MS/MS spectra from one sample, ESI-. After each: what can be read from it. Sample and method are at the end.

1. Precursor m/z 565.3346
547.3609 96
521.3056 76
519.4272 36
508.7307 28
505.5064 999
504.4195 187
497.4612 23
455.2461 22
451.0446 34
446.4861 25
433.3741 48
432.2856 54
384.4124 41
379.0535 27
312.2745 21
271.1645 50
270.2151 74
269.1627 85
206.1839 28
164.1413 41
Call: Ion formula probably C27H51NO9P-. The selected precursor is its M+1 isotope peak. It comes off at 86.1 min. Collision energy 35.

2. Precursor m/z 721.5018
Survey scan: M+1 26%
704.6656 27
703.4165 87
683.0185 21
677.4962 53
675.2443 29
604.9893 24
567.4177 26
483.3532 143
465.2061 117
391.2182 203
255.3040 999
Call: Ion formula probably C38H74O10P-. It comes off at 86.7 min. Collision energy 35.

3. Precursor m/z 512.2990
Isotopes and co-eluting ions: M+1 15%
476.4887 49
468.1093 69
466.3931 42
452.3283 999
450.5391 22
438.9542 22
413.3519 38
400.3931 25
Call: Ion formula probably C23H47NO9P-. This scan alone may not settle the call. Some main peaks are unassigned, so the spectrum may be mixed. It comes off at 77.7 min. Collision energy 35.

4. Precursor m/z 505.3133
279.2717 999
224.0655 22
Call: Ion formula probably C25H47NO7P-. The selected precursor is its M+1 isotope peak. It comes off at 84.8 min. Collision energy 35.

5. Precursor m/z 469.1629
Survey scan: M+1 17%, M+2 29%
451.4381 23
372.9341 23
329.2812 41
175.0160 999 = C7H8ClO3-
Call: Ion formula probably C23H30ClO8-. This ion alone may not settle the call. It comes off at 75.7 min. Collision energy 35.

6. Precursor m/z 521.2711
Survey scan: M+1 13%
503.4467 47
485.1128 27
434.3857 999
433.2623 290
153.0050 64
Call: Ion formula probably C24H43NO9P-. The selected precursor is its M+1 isotope peak. It comes off at 83.8 min. Collision energy 35.

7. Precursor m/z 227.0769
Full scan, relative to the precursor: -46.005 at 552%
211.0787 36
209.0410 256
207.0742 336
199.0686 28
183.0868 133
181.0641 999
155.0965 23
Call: Composition C7H15O8-; not identified further. This ion alone may not settle the call. Some main peaks are unassigned, so the spectrum may be mixed. It comes off at 73.5 min. Collision energy 35.

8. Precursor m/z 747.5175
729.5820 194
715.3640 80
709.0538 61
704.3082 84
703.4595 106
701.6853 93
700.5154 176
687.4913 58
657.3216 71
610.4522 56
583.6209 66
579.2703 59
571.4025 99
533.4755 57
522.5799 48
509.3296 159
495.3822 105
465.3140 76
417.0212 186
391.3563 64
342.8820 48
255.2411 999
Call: Ion formula probably C40H76O10P-. Some main peaks are unassigned, so the spectrum may be mixed. The spectrum may be mixed. It comes off at 86.4 min. Collision energy 35.

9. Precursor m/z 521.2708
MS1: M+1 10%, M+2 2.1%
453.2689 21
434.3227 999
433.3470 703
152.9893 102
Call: Ion formula probably C24H43NO9P-. The selected precursor is its M+1 isotope peak. It comes off at 84.2 min. Collision energy 35.

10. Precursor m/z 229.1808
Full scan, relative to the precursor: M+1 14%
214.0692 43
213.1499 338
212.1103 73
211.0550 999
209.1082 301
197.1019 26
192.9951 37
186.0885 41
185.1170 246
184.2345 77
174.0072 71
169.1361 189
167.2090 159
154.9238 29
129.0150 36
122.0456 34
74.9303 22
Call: Ion formula probably C13H25O3-. Some main peaks are unassigned, so the spectrum may be mixed. It comes off at 82.6 min. Collision energy 35.

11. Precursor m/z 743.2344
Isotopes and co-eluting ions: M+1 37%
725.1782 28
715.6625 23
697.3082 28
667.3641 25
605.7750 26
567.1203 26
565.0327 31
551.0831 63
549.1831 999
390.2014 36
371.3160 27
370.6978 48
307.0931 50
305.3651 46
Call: Ion formula probably C40H39O14-. Some main peaks are unassigned, so the spectrum may be mixed. It comes off at 70.7 min. Collision energy 35.

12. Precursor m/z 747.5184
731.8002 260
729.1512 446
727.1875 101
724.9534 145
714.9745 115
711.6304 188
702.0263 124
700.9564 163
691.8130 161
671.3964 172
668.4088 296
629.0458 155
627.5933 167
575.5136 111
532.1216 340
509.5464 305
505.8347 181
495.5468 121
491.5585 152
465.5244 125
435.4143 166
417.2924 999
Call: Ion formula probably C40H76O10P-. Some main peaks are unassigned, so the spectrum may be mixed. The spectrum may be mixed. It comes off at 86.0 min. Collision energy 35.

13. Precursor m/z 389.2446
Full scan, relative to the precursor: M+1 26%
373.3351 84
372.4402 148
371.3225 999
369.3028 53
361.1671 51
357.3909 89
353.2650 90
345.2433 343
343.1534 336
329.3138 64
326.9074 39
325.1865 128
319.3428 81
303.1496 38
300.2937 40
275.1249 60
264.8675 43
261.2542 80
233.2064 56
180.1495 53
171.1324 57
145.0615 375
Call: Ion formula probably C22H33N2O4-. Some main peaks are unassigned, so the spectrum may be mixed. It comes off at 70.6 min. Collision energy 35.

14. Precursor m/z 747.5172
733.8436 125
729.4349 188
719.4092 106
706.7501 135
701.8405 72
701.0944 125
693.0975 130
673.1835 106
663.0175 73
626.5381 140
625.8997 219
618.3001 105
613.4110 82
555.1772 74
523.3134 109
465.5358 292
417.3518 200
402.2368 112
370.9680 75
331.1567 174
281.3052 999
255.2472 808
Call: Ion formula probably C40H76O10P-. Some main peaks are unassigned, so the spectrum may be mixed. The spectrum may be mixed. It comes off at 81.2 min. Collision energy 35.

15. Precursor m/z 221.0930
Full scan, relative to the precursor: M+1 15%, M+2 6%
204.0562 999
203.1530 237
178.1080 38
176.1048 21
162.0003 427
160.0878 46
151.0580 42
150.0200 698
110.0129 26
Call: Ion formula probably C11H13N2O3-. Some main peaks are unassigned, so the spectrum may be mixed. It comes off at 71.4 min. Collision energy 35.

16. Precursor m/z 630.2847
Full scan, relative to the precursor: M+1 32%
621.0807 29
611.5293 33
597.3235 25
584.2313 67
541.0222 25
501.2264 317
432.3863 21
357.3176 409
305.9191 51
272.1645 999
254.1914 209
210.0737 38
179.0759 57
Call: Ranked ion formulas (unconfirmed): C32H44N3O8S- 0.09. It comes off at 71.2 min. Collision energy 35.

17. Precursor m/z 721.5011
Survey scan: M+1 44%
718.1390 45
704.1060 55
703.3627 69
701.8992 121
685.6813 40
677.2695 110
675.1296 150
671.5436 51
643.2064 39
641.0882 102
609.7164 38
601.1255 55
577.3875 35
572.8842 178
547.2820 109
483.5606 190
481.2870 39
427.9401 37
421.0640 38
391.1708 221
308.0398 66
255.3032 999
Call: Ion formula probably C38H74O10P-. It comes off at 81.0 min. Collision energy 35.

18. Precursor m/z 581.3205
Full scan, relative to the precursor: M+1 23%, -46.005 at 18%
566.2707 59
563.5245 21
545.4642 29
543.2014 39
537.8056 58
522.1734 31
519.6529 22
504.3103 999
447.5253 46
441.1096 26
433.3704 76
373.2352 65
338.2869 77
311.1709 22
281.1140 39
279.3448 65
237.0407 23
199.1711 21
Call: Ranked ion formulas (unconfirmed): C26H50N2O10P- 0.12. It comes off at 82.8 min. Collision energy 35.

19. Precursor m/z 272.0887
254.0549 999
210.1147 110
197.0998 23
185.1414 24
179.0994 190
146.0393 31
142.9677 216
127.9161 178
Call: Ranked ion formulas (unconfirmed): C10H14N3O6- 0.14. It comes off at 69.9 min. Collision energy 35.

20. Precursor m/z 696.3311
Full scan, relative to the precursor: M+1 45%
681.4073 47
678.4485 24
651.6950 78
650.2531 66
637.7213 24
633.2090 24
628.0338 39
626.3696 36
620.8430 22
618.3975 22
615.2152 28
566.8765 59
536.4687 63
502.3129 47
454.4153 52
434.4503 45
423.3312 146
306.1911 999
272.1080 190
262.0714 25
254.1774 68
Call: Ranked ion formulas (unconfirmed): C38H51NO9P- 0.23; C27H54NO19- 0.12. It comes off at 77.1 min. Collision energy 35.

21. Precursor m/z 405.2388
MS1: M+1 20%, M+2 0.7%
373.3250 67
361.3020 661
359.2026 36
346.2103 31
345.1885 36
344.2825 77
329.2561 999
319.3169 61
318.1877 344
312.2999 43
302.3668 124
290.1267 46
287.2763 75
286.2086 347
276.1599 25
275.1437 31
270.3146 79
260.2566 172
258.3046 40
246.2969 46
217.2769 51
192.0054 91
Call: Composition C22H33N2O5-; not identified further. This scan alone may not settle the call. Some main peaks are unassigned, so the spectrum may be mixed. It comes off at 74.3 min. Collision energy 35.

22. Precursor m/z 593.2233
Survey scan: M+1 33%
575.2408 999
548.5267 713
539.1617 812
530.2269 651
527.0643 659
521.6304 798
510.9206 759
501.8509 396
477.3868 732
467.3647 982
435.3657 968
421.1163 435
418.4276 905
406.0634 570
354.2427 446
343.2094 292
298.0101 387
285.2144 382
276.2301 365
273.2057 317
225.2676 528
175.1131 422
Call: Ion formula probably C29H37O13-. Some main peaks are unassigned, so the spectrum may be mixed. It comes off at 87.7 min. Collision energy 35.

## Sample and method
Listed for the study as a whole: Petroselinum crispum, blank sample
Mass spectrometer: LTQ-FT (Thermo Fisher Scientific)
Run details: organism: Petroselinum crispum; cultivar: Paramount; tissue: root
Title: LC-MS analysis of parsley
Repository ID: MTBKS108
